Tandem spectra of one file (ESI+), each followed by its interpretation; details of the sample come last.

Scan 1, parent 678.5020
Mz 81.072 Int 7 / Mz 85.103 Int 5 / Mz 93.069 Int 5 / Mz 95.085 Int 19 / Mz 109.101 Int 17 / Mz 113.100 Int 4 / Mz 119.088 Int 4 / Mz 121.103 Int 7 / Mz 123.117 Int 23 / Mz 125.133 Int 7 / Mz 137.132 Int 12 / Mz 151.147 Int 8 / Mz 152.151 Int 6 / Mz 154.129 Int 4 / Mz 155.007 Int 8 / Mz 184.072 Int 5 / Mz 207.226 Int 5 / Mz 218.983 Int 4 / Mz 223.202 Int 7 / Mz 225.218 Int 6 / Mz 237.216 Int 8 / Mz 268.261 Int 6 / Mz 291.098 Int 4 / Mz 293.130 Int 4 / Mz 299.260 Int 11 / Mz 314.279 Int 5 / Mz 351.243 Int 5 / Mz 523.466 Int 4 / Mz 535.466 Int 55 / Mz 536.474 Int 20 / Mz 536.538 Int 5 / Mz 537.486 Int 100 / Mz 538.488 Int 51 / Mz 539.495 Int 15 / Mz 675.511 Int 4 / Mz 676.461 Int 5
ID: Tentative composition C36H73NO8P+. Class: Glycerophospholipids. It comes off at 584 s.
Fragment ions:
537.486: C34H65O4+
299.260: C18H35O3+
268.261: C17H34NO+
184.072: C5H15NO4P+
151.147: C11H19+
137.132: C10H17+
125.133: C9H17+
123.117: C9H15+
121.103: C9H13+
109.101: C8H13+
95.085: C7H11+
93.069: C7H9+
81.072: C6H9+

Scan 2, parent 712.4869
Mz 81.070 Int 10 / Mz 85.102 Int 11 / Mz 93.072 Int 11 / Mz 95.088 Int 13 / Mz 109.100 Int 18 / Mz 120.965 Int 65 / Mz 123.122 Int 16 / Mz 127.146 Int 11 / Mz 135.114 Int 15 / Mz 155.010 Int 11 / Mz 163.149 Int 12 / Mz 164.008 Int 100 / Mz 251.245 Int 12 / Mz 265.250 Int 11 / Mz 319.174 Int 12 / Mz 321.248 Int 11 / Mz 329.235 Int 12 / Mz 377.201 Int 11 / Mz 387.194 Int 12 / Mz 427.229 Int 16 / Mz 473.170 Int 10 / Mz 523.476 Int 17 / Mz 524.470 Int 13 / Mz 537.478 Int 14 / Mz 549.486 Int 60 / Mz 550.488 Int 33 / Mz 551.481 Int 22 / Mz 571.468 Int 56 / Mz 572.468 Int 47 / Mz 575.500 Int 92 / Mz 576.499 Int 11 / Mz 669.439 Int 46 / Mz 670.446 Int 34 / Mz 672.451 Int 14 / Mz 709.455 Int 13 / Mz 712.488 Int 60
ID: C37H72NNaO8P+; most likely C37H72NO8P as [M+Na]+. No structure assigned. It comes off at 595 s.
Fragment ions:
712.488: C37H72NNaO8P+ precursor
672.451: C34H68NNaO8P+ loss of C3H4
670.446: C34H66NNaO8P+ loss of C3H6
669.439: C35H67NaO8P+ loss of C2H5N
575.500: C35H68NaO4+
571.468: C35H64NaO4+
164.008: C2H8NNaO4P+
163.149: C12H19+
85.102: C6H13+
81.070: C6H9+

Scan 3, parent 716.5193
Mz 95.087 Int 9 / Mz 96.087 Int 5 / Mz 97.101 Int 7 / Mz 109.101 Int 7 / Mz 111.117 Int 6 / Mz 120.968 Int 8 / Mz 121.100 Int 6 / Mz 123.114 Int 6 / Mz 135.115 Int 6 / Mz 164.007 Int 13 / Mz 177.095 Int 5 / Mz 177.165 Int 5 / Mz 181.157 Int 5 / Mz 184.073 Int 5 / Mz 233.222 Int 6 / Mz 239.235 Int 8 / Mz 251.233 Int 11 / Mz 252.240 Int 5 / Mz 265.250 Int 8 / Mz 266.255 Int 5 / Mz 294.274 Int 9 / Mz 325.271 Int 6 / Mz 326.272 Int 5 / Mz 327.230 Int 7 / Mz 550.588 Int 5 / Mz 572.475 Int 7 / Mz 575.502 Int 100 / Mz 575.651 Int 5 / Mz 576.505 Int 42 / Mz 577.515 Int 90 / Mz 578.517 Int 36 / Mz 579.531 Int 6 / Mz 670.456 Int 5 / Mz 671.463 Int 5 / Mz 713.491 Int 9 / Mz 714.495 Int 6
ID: Tentative composition C39H75NO8P+. It comes off at 578 s.
Fragment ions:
671.463: C37H68O8P+ loss of C2H7N
575.502: C37H67O4+
572.475: C33H67NO4P+
326.272: C19H36NO3+
325.271: C20H37O3+
265.250: C18H33O+
239.235: C16H31O+
184.073: C5H15NO4P+
181.157: C12H21O+
177.165: C13H21+
135.115: C10H15+
121.100: C9H13+
120.968: C2H2O4P+
111.117: C8H15+
109.101: C8H13+
97.101: C7H13+
95.087: C7H11+

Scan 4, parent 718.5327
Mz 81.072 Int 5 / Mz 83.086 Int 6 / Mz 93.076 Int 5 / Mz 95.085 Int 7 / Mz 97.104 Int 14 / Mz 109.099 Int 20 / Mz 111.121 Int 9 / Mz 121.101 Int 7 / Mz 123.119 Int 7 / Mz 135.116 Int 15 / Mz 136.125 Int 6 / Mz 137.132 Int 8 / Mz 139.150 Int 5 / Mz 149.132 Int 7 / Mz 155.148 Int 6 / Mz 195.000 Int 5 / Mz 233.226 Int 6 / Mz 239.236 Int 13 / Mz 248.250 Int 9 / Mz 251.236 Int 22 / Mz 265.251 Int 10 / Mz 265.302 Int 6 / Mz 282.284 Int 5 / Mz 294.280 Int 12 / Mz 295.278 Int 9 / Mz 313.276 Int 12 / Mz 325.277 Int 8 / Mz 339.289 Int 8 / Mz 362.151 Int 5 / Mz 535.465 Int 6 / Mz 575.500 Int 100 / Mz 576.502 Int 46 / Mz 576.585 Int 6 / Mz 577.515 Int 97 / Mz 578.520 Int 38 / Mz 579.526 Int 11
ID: Probably PE 34:1, C39H76NO8P, as [M+H]+. It comes off at 594 s.
Fragment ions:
339.289: C21H39O3+
313.276: C19H37O3+
294.280: C19H36NO+
265.251: C18H33O+
251.236: C17H31O+
239.236: C16H31O+
233.226: C17H29+
149.132: C11H17+
139.150: C10H19+
137.132: C10H17+
135.116: C10H15+
121.101: C9H13+
109.099: C8H13+
95.085: C7H11+
83.086: C6H11+

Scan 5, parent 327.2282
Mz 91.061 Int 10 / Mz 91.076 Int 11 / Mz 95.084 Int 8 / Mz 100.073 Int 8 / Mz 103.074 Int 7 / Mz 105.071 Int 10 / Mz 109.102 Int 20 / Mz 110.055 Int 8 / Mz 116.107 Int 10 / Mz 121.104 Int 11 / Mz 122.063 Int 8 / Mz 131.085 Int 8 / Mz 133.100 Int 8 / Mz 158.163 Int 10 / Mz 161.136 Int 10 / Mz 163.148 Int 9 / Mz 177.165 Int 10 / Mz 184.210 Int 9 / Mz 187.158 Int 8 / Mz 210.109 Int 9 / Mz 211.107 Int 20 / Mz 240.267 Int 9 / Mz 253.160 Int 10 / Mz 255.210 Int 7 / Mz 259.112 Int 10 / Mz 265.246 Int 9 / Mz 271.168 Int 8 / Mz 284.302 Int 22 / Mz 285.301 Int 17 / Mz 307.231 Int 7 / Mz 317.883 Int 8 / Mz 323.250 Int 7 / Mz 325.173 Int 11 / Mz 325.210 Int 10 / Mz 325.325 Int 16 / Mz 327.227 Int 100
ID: Composition C20H32NaO2+; not identified further. This ion alone may not settle the call. It comes off at 573 s.

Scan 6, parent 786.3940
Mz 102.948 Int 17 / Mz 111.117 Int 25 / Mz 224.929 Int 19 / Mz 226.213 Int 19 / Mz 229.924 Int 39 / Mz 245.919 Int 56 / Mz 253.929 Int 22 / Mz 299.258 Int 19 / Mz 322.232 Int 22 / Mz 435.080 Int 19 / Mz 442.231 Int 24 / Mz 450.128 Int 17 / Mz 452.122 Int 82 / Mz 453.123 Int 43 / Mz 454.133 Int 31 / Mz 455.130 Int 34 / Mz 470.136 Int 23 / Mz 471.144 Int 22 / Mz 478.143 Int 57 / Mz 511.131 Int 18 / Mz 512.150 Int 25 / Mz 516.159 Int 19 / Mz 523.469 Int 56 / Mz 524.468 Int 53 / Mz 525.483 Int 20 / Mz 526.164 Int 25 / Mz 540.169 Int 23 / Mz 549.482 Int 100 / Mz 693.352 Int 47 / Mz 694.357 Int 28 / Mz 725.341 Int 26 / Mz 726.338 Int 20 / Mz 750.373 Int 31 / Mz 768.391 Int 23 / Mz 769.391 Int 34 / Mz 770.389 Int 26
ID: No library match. No confident formula. Losses from the precursor: 2 H2O to 750.373. Low-mass fragments fit 111.117 C8H15+. It comes off at 572 s.

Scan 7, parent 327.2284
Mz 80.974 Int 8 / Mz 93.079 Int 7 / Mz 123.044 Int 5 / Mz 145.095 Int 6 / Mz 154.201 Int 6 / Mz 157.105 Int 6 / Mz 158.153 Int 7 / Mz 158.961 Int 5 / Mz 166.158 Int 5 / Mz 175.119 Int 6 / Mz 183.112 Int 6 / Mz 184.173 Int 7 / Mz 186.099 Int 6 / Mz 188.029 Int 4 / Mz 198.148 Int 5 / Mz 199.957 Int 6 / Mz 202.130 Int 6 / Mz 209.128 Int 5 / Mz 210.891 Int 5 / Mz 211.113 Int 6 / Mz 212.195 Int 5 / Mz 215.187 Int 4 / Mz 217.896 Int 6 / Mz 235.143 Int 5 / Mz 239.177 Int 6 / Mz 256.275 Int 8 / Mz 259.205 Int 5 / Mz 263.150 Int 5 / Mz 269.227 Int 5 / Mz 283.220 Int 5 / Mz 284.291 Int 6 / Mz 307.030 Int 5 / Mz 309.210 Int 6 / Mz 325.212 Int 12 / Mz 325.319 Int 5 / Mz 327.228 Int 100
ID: Tentative composition C20H32NaO2+. This ion alone may not settle the call. It comes off at 605 s.

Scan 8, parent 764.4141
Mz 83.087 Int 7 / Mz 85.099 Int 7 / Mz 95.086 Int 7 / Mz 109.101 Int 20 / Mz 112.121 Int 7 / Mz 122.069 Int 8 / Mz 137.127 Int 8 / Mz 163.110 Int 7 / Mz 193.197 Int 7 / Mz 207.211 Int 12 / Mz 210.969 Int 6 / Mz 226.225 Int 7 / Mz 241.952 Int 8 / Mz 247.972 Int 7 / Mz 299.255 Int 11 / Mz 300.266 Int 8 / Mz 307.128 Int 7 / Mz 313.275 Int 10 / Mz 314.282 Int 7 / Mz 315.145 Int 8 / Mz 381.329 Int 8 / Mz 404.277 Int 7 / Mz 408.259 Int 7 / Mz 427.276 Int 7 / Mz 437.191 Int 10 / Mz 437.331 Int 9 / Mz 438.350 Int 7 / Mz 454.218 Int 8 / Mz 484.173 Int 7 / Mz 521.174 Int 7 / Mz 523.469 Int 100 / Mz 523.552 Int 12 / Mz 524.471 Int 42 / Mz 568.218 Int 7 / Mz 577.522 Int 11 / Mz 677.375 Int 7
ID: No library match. No confident formula. Low-mass fragments fit 85.099 C6H13+, 83.087 C6H11+. It comes off at 543 s.

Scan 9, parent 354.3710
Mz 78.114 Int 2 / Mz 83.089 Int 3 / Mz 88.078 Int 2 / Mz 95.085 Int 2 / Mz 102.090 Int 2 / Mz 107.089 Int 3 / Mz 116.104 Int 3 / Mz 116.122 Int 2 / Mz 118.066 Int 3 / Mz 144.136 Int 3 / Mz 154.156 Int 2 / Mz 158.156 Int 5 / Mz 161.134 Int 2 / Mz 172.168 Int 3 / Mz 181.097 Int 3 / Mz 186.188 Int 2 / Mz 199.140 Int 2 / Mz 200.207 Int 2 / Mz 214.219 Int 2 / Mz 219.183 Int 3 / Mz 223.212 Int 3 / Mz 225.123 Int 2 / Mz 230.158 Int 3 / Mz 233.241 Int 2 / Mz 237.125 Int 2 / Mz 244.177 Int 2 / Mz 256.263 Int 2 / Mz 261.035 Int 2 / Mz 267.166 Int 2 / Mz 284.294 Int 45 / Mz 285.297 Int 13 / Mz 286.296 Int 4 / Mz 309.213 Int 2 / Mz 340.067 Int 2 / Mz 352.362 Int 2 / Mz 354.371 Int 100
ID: C23H48NO+; most likely C23H47NO as [M+H]+. No structure assigned. It comes off at 590 s.
Ranked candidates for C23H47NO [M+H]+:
amylamine-C18:0, CCCCCCCCCCCCCCCCCC(=O)NCCCCC, p=14%
N-(3-methylbutyl)octadecanamide, CCCCCCCCCCCCCCCCCC(=O)NCCC(C)C, p=9%
none of these, p=77%
Fragment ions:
354.371: C23H48NO+ precursor
284.294: C18H38NO+ loss of C5H10
256.263: C16H34NO+ loss of C7H14
214.219: C13H28NO+
172.168: C10H22NO+
102.090: C5H12NO+
95.085: C7H11+

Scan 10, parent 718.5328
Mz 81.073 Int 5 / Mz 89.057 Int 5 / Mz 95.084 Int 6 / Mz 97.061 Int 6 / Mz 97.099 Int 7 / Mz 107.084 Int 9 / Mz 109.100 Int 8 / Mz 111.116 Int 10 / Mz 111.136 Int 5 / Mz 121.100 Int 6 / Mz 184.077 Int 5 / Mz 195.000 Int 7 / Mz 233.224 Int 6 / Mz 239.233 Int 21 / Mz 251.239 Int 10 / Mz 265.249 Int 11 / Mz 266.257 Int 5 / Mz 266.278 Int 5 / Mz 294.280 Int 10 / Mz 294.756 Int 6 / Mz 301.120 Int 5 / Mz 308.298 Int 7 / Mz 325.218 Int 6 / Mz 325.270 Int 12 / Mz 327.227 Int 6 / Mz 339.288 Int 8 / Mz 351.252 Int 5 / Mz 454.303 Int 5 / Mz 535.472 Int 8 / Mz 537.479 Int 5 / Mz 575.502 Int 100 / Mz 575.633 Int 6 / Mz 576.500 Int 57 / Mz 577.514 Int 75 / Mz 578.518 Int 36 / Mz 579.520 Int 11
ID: C39H77NO8P+; most likely C39H76NO8P as [M+H]+. No structure assigned. Class: Glycerophospholipids. It comes off at 592 s.
Fragment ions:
576.500: C36H66NO4+
535.472: C34H63O4+
351.252: C21H35O4+
339.288: C21H39O3+
325.218: C22H29O2+
308.298: C20H38NO+
294.280: C19H36NO+
251.239: C17H31O+
233.224: C17H29+
184.077: C12H10NO+
121.100: C9H13+
111.116: C8H15+
109.100: C8H13+
107.084: C8H11+
95.084: C7H11+

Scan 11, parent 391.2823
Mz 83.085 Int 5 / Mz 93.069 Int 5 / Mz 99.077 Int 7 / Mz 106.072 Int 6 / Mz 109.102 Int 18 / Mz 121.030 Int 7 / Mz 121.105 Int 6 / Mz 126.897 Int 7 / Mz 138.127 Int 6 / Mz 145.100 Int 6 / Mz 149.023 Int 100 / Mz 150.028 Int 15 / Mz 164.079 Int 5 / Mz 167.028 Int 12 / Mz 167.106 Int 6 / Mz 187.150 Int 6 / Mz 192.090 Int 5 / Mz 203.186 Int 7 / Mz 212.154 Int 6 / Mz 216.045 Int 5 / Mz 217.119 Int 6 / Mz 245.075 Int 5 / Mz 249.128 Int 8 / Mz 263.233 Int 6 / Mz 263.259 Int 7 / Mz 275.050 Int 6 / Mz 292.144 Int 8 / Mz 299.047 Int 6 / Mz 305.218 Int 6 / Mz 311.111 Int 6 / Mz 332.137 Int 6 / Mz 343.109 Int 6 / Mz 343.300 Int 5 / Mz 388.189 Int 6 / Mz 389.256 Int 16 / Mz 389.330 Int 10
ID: Tentative composition C24H39O4+. It comes off at 573 s.
Fragment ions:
187.150: C14H19+
167.106: C10H15O2+
149.023: C8H5O3+
145.100: C11H13+
121.030: C7H5O2+
109.102: C8H13+
93.069: C7H9+
83.085: C6H11+

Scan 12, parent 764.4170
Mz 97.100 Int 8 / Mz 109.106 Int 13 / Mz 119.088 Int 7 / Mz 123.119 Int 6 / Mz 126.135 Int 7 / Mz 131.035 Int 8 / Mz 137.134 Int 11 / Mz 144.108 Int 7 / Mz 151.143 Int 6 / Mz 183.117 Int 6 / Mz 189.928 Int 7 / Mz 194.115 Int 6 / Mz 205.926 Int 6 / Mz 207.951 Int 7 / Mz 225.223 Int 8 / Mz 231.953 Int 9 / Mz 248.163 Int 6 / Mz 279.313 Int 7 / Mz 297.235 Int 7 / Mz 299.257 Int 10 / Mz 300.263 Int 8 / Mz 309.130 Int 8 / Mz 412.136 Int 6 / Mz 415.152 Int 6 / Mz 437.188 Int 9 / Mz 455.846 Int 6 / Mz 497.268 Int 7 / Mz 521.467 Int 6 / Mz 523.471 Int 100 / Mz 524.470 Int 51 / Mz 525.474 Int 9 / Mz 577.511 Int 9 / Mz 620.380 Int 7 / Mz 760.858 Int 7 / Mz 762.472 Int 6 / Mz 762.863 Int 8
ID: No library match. No confident formula. Low-mass fragments fit 137.134 C10H17+, 97.100 C7H13+. It comes off at 552 s.

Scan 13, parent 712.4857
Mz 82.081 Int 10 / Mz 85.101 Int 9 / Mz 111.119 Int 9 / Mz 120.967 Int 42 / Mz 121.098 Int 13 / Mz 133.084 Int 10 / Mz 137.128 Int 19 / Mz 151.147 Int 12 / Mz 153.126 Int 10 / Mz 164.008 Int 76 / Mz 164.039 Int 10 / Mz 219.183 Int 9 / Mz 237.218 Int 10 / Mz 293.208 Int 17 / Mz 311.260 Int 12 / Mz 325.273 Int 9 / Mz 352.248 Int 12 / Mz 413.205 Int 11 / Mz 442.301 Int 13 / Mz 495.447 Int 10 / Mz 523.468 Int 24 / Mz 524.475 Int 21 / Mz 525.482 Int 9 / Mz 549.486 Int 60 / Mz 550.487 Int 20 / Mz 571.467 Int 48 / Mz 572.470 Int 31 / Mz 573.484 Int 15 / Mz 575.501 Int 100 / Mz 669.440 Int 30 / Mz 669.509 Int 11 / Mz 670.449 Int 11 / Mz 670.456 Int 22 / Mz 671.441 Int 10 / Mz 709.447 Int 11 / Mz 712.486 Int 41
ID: C37H72NNaO8P+; most likely C37H72NO8P as [M+Na]+. No structure assigned. Class: Glycerophospholipids. It comes off at 591 s.
Fragment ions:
712.486: C37H72NNaO8P+ precursor
670.449: C34H66NNaO8P+ loss of C3H6
669.440: C35H67NaO8P+ loss of C2H5N
575.501: C35H68NaO4+
571.467: C35H64NaO4+
524.475: C34H63NNaO+
442.301: C22H46NNaO4P+
413.205: C19H35NaO6P+
311.260: C19H35O3+
293.208: C16H30NaO3+
237.218: C14H30NaO+
164.008: C2H8NNaO4P+
120.967: C2H2O4P+
85.101: C6H13+

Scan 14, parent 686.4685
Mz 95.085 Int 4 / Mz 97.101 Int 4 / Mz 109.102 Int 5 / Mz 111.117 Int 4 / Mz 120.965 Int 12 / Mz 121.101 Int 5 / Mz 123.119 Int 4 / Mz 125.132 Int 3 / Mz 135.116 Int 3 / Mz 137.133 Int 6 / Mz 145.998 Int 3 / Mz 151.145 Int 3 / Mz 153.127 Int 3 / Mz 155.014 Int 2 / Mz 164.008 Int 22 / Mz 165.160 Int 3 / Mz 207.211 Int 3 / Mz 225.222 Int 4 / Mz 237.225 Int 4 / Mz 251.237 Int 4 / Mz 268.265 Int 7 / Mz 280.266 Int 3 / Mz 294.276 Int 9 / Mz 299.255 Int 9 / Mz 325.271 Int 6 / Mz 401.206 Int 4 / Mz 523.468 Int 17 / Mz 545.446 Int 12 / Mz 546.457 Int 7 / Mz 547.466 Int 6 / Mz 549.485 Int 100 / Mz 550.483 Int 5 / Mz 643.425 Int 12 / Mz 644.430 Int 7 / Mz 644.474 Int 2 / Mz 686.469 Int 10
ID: C35H70NNaO8P+; most likely C35H70NO8P as [M+Na]+. No structure assigned. It comes off at 550 s.
Fragment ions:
686.469: C35H70NNaO8P+ precursor
644.430: C32H64NNaO8P+ loss of C3H6
643.425: C33H65NaO8P+ loss of C2H5N
549.485: C33H66NaO4+
546.457: C34H60NO4+
401.206: C18H35NaO6P+
299.255: C18H35O3+
268.265: C17H34NO+
225.222: C15H29O+
164.008: C2H8NNaO4P+
137.133: C10H17+
121.101: C9H13+
109.102: C8H13+

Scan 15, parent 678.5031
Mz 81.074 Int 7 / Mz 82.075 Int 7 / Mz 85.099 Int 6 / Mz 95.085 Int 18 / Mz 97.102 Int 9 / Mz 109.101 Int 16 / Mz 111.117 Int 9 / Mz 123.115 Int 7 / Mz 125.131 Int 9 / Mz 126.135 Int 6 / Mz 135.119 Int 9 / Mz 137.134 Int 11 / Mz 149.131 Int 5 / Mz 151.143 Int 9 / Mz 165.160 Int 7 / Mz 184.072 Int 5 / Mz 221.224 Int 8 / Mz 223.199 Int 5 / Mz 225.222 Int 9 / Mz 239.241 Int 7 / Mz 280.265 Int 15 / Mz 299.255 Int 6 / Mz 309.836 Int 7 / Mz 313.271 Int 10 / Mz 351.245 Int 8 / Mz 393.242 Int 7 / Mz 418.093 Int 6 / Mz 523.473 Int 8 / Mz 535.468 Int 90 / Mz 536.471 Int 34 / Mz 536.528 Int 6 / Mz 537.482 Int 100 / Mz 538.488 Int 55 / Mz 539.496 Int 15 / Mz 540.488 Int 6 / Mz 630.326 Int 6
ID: Tentative composition C36H73NO8P+. Class: Glycerophospholipids. It comes off at 583 s.
Fragment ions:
523.473: C33H63O4+
393.242: C19H38O6P+
313.271: C19H37O3+
299.255: C18H35O3+
280.265: C18H34NO+
225.222: C15H29O+
184.072: C5H15NO4P+
149.131: C11H17+
137.134: C10H17+
125.131: C9H17+
111.117: C8H15+
109.101: C8H13+
97.102: C7H13+
95.085: C7H11+

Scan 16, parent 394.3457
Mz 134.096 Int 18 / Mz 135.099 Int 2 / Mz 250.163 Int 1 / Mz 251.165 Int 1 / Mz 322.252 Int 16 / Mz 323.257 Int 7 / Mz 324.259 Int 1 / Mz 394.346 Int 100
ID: [M+H]+ of C28H43N, probably DODPA, CC(C)(C)CC(C)(C)c1ccc(Nc2ccc(C(C)(C)CC(C)(C)C)cc2)cc1. It comes off at 606 s.
Ranked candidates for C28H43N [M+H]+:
DODPA, CC(C)(C)CC(C)(C)c1ccc(Nc2ccc(C(C)(C)CC(C)(C)C)cc2)cc1, p=70%
CCCCCC(C)(C)c1ccc(Nc2ccc(C(C)(C)CCCCC)cc2)cc1, p=12%
CCC(C)(C)C(C)(C)c1ccc(Nc2ccc(C(C)(C)C(C)(C)CC)cc2)cc1, p=4%
none of these, p=14%
Fragment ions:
394.346: C28H44N+ precursor
322.252: C23H32N+ (piece *C(C)(C)c1ccc(Nc2ccc(C(C)(C)CC(C)(C)C)cc2)cc1)
134.096: C9H12N+

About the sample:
Source given for the study: environmental samples
Instrument: maXis
Preparation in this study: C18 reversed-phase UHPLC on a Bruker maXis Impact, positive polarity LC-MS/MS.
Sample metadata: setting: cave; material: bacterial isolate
Data set: Cave Bacteria Metabolic Profiling
